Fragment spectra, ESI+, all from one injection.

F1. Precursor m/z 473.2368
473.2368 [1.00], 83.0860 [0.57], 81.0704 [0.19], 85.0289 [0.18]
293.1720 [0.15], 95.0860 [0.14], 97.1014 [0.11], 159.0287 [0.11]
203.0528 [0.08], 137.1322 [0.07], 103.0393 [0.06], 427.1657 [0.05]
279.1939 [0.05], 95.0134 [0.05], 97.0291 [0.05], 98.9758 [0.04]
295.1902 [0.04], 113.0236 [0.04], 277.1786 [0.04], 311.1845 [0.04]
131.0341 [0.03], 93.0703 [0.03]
Tentative composition C21H38NaO10+. A better scan would help confirm this. Elutes at 186 s.
Fragment ions: 81.0704: C6H9+; 83.0860: C6H11+; 85.0289: C4H5O2+; 93.0703: C7H9+; 95.0134: C5H3O2+; 95.0860: C7H11+; 97.0291: C5H5O2+; 97.1014: C7H13+; 103.0393: C4H7O3+; 113.0236: C5H5O3+; 131.0341: C5H7O4+; 137.1322: C10H17+; 159.0287: C6H7O5+; 203.0528: C6H12NaO6+; 277.1786: C15H26NaO3+; 279.1939: C15H28NaO3+; 293.1720: C15H26NaO4+; 295.1902: C17H27O4+; 311.1845: C17H27O5+; 473.2368: C21H38NaO10+ precursor

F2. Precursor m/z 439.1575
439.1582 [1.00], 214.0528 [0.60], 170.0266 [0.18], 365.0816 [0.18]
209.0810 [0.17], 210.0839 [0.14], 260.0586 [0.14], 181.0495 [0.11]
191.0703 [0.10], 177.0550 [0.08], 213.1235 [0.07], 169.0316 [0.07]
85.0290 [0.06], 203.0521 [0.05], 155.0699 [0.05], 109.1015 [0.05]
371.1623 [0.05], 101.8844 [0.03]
Tentative composition C19H28NaO10+. A better scan would help confirm this. Elutes at 172 s.

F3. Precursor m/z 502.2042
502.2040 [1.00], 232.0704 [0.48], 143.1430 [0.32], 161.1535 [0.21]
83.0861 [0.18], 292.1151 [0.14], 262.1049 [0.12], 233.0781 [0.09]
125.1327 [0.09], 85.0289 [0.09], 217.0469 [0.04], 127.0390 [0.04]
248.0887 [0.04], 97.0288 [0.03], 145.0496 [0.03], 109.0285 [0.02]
Likely formula C24H33NO9 ([M+Na]+, ion C24H33NNaO9+). Elutes at 184 s.
Possible structures for C24H33NO9 [M+Na]+ (probability): COc1cc(C(NCCO)C(CO)Oc2c(OC)cc(C=CCO)cc2OC)cc(OC)c1O (in silico): 16%; not listed: 84%
Fragment ions: 83.0861: C6H11+; 85.0289: C4H5O2+; 97.0288: C5H5O2+; 125.1327: C9H17+; 127.0390: C6H7O3+; 143.1430: C9H19O+; 145.0496: C6H9O4+; 161.1535: C9H21O2+; 217.0469: C10H10NaO4+; 232.0704: C11H13NaO4+•; 233.0781: C11H14NaO4+; 248.0887: C11H15NNaO4+; 262.1049: C12H17NNaO4+; 292.1151: C13H19NNaO5+; 502.2040: C24H33NNaO9+ precursor

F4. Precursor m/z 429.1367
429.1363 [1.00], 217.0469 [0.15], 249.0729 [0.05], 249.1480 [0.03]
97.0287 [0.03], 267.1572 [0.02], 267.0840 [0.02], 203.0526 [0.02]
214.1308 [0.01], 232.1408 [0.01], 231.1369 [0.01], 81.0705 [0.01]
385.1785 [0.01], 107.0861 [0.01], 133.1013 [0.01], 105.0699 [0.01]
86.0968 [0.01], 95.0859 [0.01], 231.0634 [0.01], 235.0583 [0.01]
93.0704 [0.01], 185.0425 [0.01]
Tentative composition C17H26NaO11+. Elutes at 186 s.
Fragment ions: 81.0705: C6H9+; 93.0704: C7H9+; 95.0859: C7H11+; 97.0287: C5H5O2+; 105.0699: C8H9+; 107.0861: C8H11+; 133.1013: C10H13+; 185.0425: C6H10NaO5+; 203.0526: C6H12NaO6+; 217.0469: C10H10NaO4+; 231.0634: C11H12NaO4+; 235.0583: C10H12NaO5+; 249.0729: C11H14NaO5+; 249.1480: C15H21O3+; 267.0840: C11H16NaO6+; 267.1572: C13H24NaO4+; 429.1363: C17H26NaO11+ precursor

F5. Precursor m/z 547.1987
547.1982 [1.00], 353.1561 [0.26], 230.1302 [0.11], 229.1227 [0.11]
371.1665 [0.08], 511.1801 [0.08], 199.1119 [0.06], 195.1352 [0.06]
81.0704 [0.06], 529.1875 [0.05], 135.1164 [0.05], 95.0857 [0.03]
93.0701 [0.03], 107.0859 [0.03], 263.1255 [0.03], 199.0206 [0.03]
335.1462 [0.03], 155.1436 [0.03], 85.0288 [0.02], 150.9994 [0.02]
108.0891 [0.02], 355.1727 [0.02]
Tentative composition C22H36NaO14+. Elutes at 179 s.
Fragment ions: 81.0704: C6H9+; 85.0288: C4H5O2+; 93.0701: C7H9+; 95.0857: C7H11+; 107.0859: C8H11+; 135.1164: C10H15+; 150.9994: C5H4NaO4+; 155.1436: C10H19O+; 195.1352: C10H20NaO2+; 199.0206: C6H8NaO6+; 199.1119: C14H15O+; 229.1227: C15H17O2+; 230.1302: C15H18O2+•; 263.1255: C13H20NaO4+; 335.1462: C16H24NaO6+; 353.1561: C16H26NaO7+; 355.1727: C16H28NaO7+; 547.1982: C22H36NaO14+ precursor

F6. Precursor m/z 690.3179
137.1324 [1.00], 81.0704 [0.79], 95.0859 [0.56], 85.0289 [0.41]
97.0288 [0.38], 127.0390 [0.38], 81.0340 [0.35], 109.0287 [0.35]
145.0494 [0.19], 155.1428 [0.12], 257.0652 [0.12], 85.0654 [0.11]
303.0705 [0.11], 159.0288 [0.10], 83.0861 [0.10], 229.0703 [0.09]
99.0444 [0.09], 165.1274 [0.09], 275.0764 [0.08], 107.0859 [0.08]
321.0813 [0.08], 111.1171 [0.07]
Likely formula C28H48O18 ([M+NH4]+, ion C28H52NO18+). Elutes at 182 s.
Fragment ions: 81.0340: C5H5O+; 81.0704: C6H9+; 83.0861: C6H11+; 85.0289: C4H5O2+; 85.0654: C5H9O+; 95.0859: C7H11+; 97.0288: C5H5O2+; 99.0444: C5H7O2+; 107.0859: C8H11+; 109.0287: C6H5O2+; 111.1171: C8H15+; 127.0390: C6H7O3+; 137.1324: C10H17+; 145.0494: C6H9O4+; 155.1428: C10H19O+; 159.0288: C6H7O5+; 165.1274: C11H17O+; 229.0703: C10H13O6+; 257.0652: C11H13O7+; 275.0764: C11H15O8+; 303.0705: C12H15O9+; 321.0813: C12H17O10+

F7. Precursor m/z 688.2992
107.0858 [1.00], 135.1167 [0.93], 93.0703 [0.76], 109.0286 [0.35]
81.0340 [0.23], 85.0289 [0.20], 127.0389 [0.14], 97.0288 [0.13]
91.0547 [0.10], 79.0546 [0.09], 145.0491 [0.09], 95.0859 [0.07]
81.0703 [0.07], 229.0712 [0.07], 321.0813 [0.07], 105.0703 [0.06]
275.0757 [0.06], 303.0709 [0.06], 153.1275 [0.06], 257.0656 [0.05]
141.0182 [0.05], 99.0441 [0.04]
Tentative formulas, best first: C32H50NO13S+ (100% of fragment height). Under C32H50NO13S+: fragment formulas: 321.0813 C12H17O10+, 303.0709 C12H15O9+, 275.0757 C11H15O8+, 257.0656 C11H13O7+, 229.0712 C10H13O6+, 153.1275 C10H17O+, 145.0491 C6H9O4+, 141.0182 C6H5O4+, 135.1167 C10H15+, 127.0389 C6H7O3+, 109.0286 C6H5O2+, 107.0858 C8H11+, 105.0703 C8H9+, 99.0441 C5H7O2+, 97.0288 C5H5O2+, 95.0859 C7H11+, 93.0703 C7H9+, 91.0547 C7H7+, 85.0289 C4H5O2+, 81.0703 C6H9+, 81.0340 C5H5O+, 79.0546 C6H7+. Elutes at 174 s.

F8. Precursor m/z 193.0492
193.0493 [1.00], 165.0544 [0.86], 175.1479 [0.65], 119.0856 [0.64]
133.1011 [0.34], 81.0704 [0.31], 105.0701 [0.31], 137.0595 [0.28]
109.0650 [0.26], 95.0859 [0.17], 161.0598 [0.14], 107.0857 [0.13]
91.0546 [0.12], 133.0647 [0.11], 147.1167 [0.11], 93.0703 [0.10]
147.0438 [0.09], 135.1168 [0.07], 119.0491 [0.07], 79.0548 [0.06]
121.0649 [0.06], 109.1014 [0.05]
Composition C10H9O4+; not identified further. Elutes at 180 s.

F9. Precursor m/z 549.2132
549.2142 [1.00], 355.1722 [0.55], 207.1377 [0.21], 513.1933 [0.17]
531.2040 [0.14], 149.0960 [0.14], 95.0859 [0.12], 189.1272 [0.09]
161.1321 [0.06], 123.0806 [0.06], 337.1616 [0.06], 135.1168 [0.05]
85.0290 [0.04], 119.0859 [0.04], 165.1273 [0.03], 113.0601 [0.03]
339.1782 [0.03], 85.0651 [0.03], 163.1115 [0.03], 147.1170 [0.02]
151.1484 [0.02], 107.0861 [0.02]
Tentative composition C22H38NaO14+. Another ion of the same compound would help confirm this. Elutes at 178 s.
Fragment ions: 85.0290: C4H5O2+; 85.0651: C5H9O+; 95.0859: C7H11+; 113.0601: C6H9O2+; 119.0859: C9H11+; 123.0806: C8H11O+; 135.1168: C10H15+; 147.1170: C11H15+; 149.0960: C10H13O+; 151.1484: C11H19+; 161.1321: C12H17+; 163.1115: C11H15O+; 165.1273: C11H17O+; 189.1272: C13H17O+; 207.1377: C13H19O2+; 337.1616: C16H26NaO6+; 339.1782: C16H28NaO6+; 355.1722: C16H28NaO7+; 531.2040: C22H36NaO13+ (loss of H2O); 549.2142: C22H38NaO14+ precursor

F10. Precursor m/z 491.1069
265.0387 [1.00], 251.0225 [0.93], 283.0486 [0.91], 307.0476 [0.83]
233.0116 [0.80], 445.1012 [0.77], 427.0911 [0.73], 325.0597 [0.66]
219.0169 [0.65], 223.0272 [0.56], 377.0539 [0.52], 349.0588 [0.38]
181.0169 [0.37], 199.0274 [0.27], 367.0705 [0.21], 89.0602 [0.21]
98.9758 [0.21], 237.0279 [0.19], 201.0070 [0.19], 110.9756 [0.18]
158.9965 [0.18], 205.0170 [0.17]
Likely metal adduct ion. Elutes at 172 s.

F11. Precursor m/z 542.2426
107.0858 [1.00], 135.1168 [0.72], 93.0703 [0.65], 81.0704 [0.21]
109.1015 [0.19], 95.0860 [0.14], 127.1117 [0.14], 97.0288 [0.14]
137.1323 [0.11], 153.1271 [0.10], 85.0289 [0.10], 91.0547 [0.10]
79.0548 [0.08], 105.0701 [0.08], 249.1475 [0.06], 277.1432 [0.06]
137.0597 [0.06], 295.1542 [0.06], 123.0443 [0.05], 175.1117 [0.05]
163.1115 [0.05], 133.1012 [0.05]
Likely formula C22H36O14 ([M+NH4]+, ion C22H40NO14+). A better scan would help confirm this. Elutes at 182 s.
Fragment ions: 79.0548: C6H7+; 81.0704: C6H9+; 85.0289: C4H5O2+; 91.0547: C7H7+; 93.0703: C7H9+; 95.0860: C7H11+; 97.0288: C5H5O2+; 105.0701: C8H9+; 107.0858: C8H11+; 109.1015: C8H13+; 123.0443: C7H7O2+; 127.1117: C8H15O+; 133.1012: C10H13+; 135.1168: C10H15+; 137.0597: C8H9O2+; 137.1323: C10H17+; 153.1271: C10H17O+; 163.1115: C11H15O+; 175.1117: C12H15O+; 277.1432: C16H21O4+; 295.1542: C16H23O5+

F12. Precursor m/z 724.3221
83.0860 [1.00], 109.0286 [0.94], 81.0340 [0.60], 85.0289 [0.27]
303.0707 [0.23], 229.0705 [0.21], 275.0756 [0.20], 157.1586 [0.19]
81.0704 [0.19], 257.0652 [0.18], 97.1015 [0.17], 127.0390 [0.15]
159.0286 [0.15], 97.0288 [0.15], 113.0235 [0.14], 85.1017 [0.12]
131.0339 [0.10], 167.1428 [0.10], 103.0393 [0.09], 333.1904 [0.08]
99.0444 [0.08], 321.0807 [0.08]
Tentative formulas, best first: C28H54NO20+ (100% of fragment height). Under C28H54NO20+: assigned ions: 333.1904 C16H29O7+, 303.0707 C12H15O9+, 275.0756 C11H15O8+, 257.0652 C11H13O7+, 229.0705 C10H13O6+, 167.1428 C11H19O+, 159.0286 C6H7O5+, 157.1586 C10H21O+, 131.0339 C5H7O4+, 127.0390 C6H7O3+, 113.0235 C5H5O3+, 109.0286 C6H5O2+, 103.0393 C4H7O3+, 99.0444 C5H7O2+, 97.1015 C7H13+, 97.0288 C5H5O2+, 85.1017 C6H13+, 85.0289 C4H5O2+, 83.0860 C6H11+, 81.0704 C6H9+, 81.0340 C5H5O+. Elutes at 184 s.

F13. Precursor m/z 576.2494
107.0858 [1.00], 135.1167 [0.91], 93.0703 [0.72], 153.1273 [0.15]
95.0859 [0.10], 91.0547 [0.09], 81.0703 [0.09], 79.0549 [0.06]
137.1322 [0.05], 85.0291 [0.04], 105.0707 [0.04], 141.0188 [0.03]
Tentative formulas, best first: C22H42NO16+ (97% of fragment height). Under C22H42NO16+: fragment formulas: 153.1273 C10H17O+, 137.1322 C10H17+, 135.1167 C10H15+, 107.0858 C8H11+, 105.0707 C8H9+, 95.0859 C7H11+, 93.0703 C7H9+, 91.0547 C7H7+, 85.0291 C4H5O2+, 81.0703 C6H9+, 79.0549 C6H7+. Elutes at 174 s.

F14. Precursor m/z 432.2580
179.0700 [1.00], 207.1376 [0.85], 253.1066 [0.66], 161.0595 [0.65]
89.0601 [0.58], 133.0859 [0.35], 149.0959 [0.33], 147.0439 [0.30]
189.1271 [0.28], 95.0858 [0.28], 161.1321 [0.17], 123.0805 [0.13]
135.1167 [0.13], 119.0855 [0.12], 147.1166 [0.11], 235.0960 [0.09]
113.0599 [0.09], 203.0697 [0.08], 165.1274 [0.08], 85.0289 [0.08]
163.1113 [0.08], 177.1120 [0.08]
Likely formula C21H34O8 ([M+NH4]+, ion C21H38NO8+). Elutes at 181 s.
Fragment ions: 85.0289: C4H5O2+; 89.0601: C4H9O2+; 95.0858: C7H11+; 113.0599: C6H9O2+; 119.0855: C9H11+; 123.0805: C8H11O+; 133.0859: C6H13O3+; 135.1167: C10H15+; 147.0439: C9H7O2+; 147.1166: C11H15+; 149.0959: C10H13O+; 161.0595: C10H9O2+; 161.1321: C12H17+; 163.1113: C11H15O+; 165.1274: C11H17O+; 177.1120: C8H17O4+; 179.0700: C10H11O3+; 189.1271: C13H17O+; 203.0697: C12H11O3+; 207.1376: C13H19O2+; 235.0960: C13H15O4+

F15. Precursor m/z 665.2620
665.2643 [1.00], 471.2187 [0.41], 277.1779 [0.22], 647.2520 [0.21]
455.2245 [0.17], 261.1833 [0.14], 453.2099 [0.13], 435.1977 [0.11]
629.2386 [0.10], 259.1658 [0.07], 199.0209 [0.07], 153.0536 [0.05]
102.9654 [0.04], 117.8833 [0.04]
Losses from the precursor: H2O to 647.2520. Tentative formulas, best first: C32H40F3N4O6S+ (96% of fragment height). Elutes at 185 s.

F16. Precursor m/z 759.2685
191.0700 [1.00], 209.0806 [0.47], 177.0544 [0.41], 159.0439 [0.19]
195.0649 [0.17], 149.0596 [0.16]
Tentative formulas, best first: C34H47O19+ (94% of fragment height). If right, neutral C34H46O19, [M+H]+. Under C34H47O19+: assigned ions: 209.0806 C11H13O4+, 195.0649 C10H11O4+, 191.0700 C11H11O3+, 177.0544 C10H9O3+, 159.0439 C10H7O2+, 149.0596 C9H9O2+. Elutes at 171 s.

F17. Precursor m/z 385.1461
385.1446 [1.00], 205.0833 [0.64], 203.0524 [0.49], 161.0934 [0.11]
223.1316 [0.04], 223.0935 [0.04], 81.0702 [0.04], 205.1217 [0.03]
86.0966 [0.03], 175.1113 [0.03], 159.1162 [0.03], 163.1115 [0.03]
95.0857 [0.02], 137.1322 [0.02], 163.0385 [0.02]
Losses from the precursor: C6H12O6 to 205.0833. By mass alone: 86.0966 C5H12N+, 81.0702 C6H9+. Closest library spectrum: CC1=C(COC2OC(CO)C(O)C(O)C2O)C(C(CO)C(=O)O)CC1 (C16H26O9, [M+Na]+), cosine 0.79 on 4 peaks; too weak to name it. Elutes at 174 s.

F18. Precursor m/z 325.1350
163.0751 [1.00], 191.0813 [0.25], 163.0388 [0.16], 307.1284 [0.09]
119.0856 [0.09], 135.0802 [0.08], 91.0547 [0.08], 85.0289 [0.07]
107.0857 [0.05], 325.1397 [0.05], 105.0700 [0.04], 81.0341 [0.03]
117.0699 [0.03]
By mass alone: 135.0802 C9H11O+, 119.0856 C9H11+, 91.0547 C7H7+, 85.0289 C4H5O2+. Elutes at 177 s.

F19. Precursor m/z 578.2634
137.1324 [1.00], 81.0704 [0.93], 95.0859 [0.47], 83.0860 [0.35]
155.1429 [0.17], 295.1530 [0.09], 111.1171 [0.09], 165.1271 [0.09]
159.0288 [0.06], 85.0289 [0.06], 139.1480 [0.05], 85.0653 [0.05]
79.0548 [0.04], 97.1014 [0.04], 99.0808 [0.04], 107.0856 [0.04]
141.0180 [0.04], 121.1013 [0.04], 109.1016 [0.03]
Tentative composition C22H44NO16+. Another ion of the same compound would help confirm this. Elutes at 181 s.
Fragment ions: 79.0548: C6H7+; 81.0704: C6H9+; 83.0860: C6H11+; 85.0289: C4H5O2+; 85.0653: C5H9O+; 95.0859: C7H11+; 97.1014: C7H13+; 111.1171: C8H15+; 137.1324: C10H17+; 139.1480: C10H19+; 155.1429: C10H19O+; 159.0288: C6H7O5+; 165.1271: C11H17O+

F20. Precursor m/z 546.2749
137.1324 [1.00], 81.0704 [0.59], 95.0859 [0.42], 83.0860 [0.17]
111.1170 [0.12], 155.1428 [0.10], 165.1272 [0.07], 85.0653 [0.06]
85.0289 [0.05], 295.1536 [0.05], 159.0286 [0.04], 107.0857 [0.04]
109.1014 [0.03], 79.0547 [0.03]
Likely formula C22H40O14 ([M+NH4]+, ion C22H44NO14+). Elutes at 183 s.
Fragment ions: 81.0704: C6H9+; 83.0860: C6H11+; 85.0289: C4H5O2+; 85.0653: C5H9O+; 95.0859: C7H11+; 111.1170: C8H15+; 137.1324: C10H17+; 155.1428: C10H19O+; 165.1272: C11H17O+; 295.1536: C16H23O5+

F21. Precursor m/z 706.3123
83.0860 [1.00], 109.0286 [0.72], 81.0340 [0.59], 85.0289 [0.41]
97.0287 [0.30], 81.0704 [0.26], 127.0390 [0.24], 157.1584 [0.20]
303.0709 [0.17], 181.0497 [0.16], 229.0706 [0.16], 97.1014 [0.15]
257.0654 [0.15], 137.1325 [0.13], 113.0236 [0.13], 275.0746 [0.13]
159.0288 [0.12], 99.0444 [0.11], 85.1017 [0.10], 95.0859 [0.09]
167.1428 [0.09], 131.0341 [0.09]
Tentative formulas, best first: C28H52NO19+ (96% of fragment height). Under C28H52NO19+: fragment formulas: 303.0709 C12H15O9+, 257.0654 C11H13O7+, 229.0706 C10H13O6+, 181.0497 C9H9O4+, 167.1428 C11H19O+, 159.0288 C6H7O5+, 157.1584 C10H21O+, 137.1325 C10H17+, 131.0341 C5H7O4+, 127.0390 C6H7O3+, 113.0236 C5H5O3+, 109.0286 C6H5O2+, 99.0444 C5H7O2+, 97.1014 C7H13+, 97.0287 C5H5O2+, 95.0859 C7H11+, 85.1017 C6H13+, 85.0289 C4H5O2+, 83.0860 C6H11+, 81.0704 C6H9+, 81.0340 C5H5O+. Elutes at 186 s.

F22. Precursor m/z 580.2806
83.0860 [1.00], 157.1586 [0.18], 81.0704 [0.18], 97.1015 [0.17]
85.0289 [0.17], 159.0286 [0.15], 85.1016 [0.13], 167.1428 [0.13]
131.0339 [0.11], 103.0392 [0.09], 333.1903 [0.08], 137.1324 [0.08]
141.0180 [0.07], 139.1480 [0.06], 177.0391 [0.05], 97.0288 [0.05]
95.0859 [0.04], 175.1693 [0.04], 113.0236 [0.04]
Tentative composition C22H46NO16+. Elutes at 188 s.
Fragment ions: 81.0704: C6H9+; 83.0860: C6H11+; 85.0289: C4H5O2+; 85.1016: C6H13+; 97.0288: C5H5O2+; 97.1015: C7H13+; 103.0392: C4H7O3+; 131.0339: C5H7O4+; 137.1324: C10H17+; 139.1480: C10H19+; 141.0180: C6H5O4+; 157.1586: C10H21O+; 159.0286: C6H7O5+; 167.1428: C11H19O+; 177.0391: C6H9O6+

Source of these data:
Species: Stachytarpheta cayennensis
MS platform: Q Exactive
Material: plant
Method: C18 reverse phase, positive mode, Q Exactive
Extract: methanol-water (4:1)
Latitude and longitude as deposited: 21.59 N, 157.96 W
Data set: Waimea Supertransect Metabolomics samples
